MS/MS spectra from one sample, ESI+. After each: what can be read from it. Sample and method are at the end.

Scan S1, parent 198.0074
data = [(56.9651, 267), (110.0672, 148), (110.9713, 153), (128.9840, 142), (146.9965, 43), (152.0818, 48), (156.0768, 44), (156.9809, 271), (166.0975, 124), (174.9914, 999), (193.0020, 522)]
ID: Reads as metal adduct ion. Estimated probability 0.59. Observed at 86 s.

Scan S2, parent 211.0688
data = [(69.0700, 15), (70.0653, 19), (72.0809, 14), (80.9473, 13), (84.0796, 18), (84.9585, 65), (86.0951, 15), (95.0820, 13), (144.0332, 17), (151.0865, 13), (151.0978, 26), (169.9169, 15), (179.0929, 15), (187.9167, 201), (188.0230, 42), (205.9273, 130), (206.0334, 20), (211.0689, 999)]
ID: Best ion formula, uncertain: C7H12N2NaO4+. Another ion of the same compound would help confirm this. Observed at 93 s.

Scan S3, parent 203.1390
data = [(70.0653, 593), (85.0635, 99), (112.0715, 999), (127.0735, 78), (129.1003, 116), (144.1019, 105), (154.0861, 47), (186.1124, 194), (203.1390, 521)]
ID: Best ion formula, uncertain: C9H19N2O3+. Another ion of the same compound would help confirm this. Observed at 96 s.

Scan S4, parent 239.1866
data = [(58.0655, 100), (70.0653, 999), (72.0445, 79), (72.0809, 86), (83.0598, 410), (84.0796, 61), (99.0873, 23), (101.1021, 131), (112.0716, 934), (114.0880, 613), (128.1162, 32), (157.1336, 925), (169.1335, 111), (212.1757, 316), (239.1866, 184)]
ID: Best ion formula, uncertain: C12H23N4O+. Estimated probability 0.51. Observed at 101 s.
Fragment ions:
  239.1866 C12H23N4O+ (precursor)
  212.1757 C11H22N3O+ (loss of HCN)
  169.1335 C9H17N2O+ (loss of C3H6N2)
  157.1336 C8H17N2O+ (loss of C4H6N2)
  84.0796 C5H10N+ (loss of C7H13N3O)
  83.0598 C4H7N2+ (loss of C8H16N2O)
  72.0809 C4H10N+ (loss of C8H13N3O)
  72.0445 C3H6NO+ (loss of C9H17N3)
  70.0653 C4H8N+ (loss of C8H15N3O)
  58.0655 C3H8N+ (loss of C9H15N3O)

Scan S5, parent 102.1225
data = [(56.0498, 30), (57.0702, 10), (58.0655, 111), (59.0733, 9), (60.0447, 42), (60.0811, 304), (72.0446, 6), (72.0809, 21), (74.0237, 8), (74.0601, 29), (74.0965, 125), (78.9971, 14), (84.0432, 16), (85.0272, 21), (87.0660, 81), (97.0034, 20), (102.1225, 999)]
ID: No formula scored well. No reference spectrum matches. Observed at 82 s.

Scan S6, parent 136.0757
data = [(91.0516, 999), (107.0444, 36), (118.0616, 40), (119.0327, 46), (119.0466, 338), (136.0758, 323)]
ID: Best ion formula, uncertain: C8H10NO+. Another ion of the same compound would help confirm this. Observed at 87 s.

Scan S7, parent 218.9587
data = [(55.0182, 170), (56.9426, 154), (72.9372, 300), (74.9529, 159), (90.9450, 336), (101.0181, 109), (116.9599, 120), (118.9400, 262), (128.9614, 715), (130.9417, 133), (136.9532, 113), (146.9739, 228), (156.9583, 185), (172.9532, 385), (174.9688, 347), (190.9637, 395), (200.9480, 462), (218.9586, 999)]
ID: Reads as inorganic or metal-containing ion. Estimated probability 0.80. Observed at 86 s.

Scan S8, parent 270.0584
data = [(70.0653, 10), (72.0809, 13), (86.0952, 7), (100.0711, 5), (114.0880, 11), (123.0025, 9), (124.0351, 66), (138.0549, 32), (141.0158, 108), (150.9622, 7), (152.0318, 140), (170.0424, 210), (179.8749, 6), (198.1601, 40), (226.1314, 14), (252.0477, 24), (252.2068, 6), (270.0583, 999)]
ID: [M+Na]+ of C9H13NO7; best candidate, uncertain: N(2)-Succinylglutamate, O=C(O)CCC(=O)NC(CCC(=O)O)C(=O)O. Likely class: Carboxylic acids and derivatives. Estimated probability 0.67. Observed at 105 s.
Fragment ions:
  270.0583 C9H13NNaO7+ (precursor)
  170.0424 C5H9NNaO4+ (loss of C4H4O3)
  152.0318 C5H7NNaO3+ (loss of C4H6O4)
  141.0158 C4H6NaO4+ (loss of C5H7NO3)
  138.0549 C7H8NO2+ (loss of C2H5NaO5)
  72.0809 C4H10N+ (loss of C5H3NaO7)
  70.0653 C4H8N+ (loss of C5H5NaO7)
Ranked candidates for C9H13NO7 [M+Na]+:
  N(2)-Succinylglutamate, O=C(O)CCC(=O)NC(CCC(=O)O)C(=O)O, p=0.67
  other, p=0.33

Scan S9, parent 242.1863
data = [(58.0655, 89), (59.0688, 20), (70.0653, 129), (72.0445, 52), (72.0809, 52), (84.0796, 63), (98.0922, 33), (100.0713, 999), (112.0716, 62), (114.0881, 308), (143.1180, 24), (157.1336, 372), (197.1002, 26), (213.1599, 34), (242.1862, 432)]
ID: Best ion formula, uncertain: C12H24N3O2+. The call may need more than this one scan. Observed at 73 s.

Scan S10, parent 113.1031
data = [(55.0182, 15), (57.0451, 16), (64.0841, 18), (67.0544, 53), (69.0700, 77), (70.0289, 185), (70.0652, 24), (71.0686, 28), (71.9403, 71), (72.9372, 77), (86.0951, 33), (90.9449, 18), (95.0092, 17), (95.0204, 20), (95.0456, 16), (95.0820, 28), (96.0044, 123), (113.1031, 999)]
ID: No formula scored well. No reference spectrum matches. Observed at 104 s.

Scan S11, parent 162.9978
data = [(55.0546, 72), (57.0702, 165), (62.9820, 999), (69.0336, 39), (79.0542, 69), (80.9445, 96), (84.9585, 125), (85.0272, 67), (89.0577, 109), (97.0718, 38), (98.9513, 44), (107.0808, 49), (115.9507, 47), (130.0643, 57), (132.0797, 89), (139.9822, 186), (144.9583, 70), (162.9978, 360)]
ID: No formula scored well. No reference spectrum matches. Observed at 89 s.

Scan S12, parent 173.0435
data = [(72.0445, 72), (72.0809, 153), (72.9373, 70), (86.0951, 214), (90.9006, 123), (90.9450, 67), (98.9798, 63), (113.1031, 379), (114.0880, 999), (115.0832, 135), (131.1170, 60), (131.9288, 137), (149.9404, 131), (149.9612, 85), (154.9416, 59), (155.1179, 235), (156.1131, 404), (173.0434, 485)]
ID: No formula scored well. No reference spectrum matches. Observed at 110 s.

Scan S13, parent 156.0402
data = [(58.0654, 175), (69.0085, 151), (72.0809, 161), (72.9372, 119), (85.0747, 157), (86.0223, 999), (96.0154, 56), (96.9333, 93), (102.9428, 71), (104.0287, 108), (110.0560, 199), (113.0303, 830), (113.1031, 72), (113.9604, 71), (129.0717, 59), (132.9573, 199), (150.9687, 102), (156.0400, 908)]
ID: Best ion formula, uncertain: C5H6N3O3+. Observed at 96 s.

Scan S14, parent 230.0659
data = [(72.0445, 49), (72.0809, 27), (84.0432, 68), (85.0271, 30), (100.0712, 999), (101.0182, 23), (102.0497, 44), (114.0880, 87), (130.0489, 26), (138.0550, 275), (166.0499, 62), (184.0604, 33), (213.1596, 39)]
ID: Composition C9H12NO6+; not identified further. Another ion of the same compound would help confirm this. Much of the strong signal is not assigned to this ion. Observed at 109 s.

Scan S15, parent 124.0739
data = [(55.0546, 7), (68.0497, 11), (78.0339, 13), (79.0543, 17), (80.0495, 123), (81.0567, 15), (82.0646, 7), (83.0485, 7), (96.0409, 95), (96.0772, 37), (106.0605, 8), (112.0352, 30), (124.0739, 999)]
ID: By mass alone: 83.0485 C5H7O+, 82.0646 C5H8N+, 80.0495 C5H6N+, 79.0543 C6H7+, 78.0339 C5H4N+. No formula scored well. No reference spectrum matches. Observed at 99 s.

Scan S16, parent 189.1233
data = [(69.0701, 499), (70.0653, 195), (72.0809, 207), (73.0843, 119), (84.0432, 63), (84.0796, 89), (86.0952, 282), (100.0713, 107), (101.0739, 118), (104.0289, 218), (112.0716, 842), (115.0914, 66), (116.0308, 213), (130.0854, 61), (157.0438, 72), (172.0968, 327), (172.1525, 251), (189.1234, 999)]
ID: Composition C8H17N2O3+; not identified further. Observed at 102 s.

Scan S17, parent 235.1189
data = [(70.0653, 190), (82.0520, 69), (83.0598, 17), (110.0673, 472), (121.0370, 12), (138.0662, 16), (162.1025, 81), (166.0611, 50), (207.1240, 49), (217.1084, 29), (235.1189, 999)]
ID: Composition C11H15N4O2+; not identified further. Observed at 71 s.

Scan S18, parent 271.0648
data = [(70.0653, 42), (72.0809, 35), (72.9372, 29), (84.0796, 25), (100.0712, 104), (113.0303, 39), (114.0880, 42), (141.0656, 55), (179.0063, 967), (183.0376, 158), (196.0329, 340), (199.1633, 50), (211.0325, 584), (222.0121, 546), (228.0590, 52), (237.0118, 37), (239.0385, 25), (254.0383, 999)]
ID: Best ion formula, uncertain: C7H12N4NaO6+. Another ion of the same compound would help confirm this. Observed at 98 s.

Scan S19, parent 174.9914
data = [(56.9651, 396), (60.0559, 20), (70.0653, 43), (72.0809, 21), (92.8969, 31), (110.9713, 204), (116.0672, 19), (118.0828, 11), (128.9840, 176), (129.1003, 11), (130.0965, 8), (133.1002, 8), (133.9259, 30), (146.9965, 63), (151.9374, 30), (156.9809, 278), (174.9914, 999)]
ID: Reads as inorganic or metal-containing ion. Estimated probability 0.80. Observed at 86 s.

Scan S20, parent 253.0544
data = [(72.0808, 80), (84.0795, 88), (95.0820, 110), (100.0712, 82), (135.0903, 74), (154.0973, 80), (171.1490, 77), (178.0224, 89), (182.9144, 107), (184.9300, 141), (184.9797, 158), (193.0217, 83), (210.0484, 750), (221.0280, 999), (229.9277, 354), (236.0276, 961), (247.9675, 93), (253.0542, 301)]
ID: Mass differences fit NH3 to 236.0276, CH4O to 221.0280, HNCO to 210.0484. No formula scored well. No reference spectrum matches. Observed at 100 s.

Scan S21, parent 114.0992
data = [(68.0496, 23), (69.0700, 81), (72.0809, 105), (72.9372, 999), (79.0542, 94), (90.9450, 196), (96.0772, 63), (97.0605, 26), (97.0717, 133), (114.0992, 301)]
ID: Mass differences fit NH3 to 97.0717. No formula scored well. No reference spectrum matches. Observed at 97 s.

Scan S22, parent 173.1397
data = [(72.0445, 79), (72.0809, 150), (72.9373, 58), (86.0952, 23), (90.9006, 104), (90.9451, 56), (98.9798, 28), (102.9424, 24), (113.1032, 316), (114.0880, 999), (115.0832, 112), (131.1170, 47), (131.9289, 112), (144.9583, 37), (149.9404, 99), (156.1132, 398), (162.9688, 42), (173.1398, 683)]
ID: Best ion formula, uncertain: C7H17N4O+. The call may need more than this one scan. Much of the strong signal is not assigned to this ion. Observed at 88 s.

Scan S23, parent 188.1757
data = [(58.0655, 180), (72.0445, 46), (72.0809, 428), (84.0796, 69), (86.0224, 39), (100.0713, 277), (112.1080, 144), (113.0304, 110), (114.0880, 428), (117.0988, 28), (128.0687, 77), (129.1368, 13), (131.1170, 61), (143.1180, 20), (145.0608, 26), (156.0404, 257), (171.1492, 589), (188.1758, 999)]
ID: [M+H]+ of C9H21N3O; best candidate, uncertain: N8-Acetylspermidine, CC(=O)NCCCCNCCCN. Likely class: Carboximidic acids and derivatives. A better scan would help confirm this. Estimated probability 0.60. Observed at 85 s.
Fragment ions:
  188.1758 C9H22N3O+ (precursor)
  171.1492 C9H19N2O+ (loss of NH3)
  131.1170 C6H15N2O+ (loss of C3H7N)
  84.0796 C5H10N+ (loss of C4H12N2O)
  72.0809 C4H10N+ (loss of C5H12N2O)
  72.0445 C3H6NO+ (loss of C6H16N2)
  58.0655 C3H8N+ (loss of C6H14N2O)
Ranked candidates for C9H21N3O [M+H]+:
  N8-Acetylspermidine, CC(=O)NCCCCNCCCN, p=0.60
  other, p=0.40

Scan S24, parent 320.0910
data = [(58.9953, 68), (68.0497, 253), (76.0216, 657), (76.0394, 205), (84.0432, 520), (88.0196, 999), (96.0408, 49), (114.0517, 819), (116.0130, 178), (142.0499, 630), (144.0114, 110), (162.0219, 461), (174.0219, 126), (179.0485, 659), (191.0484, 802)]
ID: Ion C11H18N3O6S+, likely [M+H]+ of C11H17N3O6S; structure open. Likely class: Carboxylic acids and derivatives. Estimated probability 0.86. Observed at 76 s.
Fragment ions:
  191.0484 C6H11N2O3S+ (loss of C5H7NO3)
  179.0485 C5H11N2O3S+ (loss of C6H7NO3)
  174.0219 C6H8NO3S+ (loss of C5H10N2O3)
  162.0219 C5H8NO3S+ (loss of C6H10N2O3)
  144.0114 C5H6NO2S+ (loss of C6H12N2O4)
  142.0499 C6H8NO3+ (loss of C5H10N2O3S)
  84.0432 C4H6NO+
  76.0394 C2H6NO2+
  76.0216 C2H6NS+
  68.0497 C4H6N+
  58.9953 C2H3S+
Ranked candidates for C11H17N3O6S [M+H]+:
  NC(CSCN1C(=O)CCC1C(=O)O)C(=O)NCC(=O)O, p=0.19
  other, p=0.81

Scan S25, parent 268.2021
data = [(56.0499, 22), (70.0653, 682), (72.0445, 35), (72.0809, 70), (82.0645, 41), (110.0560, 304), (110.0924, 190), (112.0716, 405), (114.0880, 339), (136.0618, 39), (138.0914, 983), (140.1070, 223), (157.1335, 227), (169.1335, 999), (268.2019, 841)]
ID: Ion C14H26N3O2+, likely [M+H]+ of C14H25N3O2; structure open. Estimated probability 0.89. Observed at 107 s.
Fragment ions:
  268.2019 C14H26N3O2+ (precursor)
  169.1335 C9H17N2O+ (loss of C5H9NO)
  157.1335 C8H17N2O+ (loss of C6H9NO)
  140.1070 C8H14NO+ (loss of C6H12N2O)
  138.0914 C8H12NO+ (loss of C6H14N2O)
  82.0645 C5H8N+ (loss of C9H18N2O2)
  72.0809 C4H10N+ (loss of C10H16N2O2)
  70.0653 C4H8N+ (loss of C10H18N2O2)

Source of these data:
Sample origin: Caenorhabditis elegans
Acquired on: Q Exactive HF
Run details: material: worm body (endo-metabolome); genotype: cest-33 mutant; method: positive ion mode
Dataset: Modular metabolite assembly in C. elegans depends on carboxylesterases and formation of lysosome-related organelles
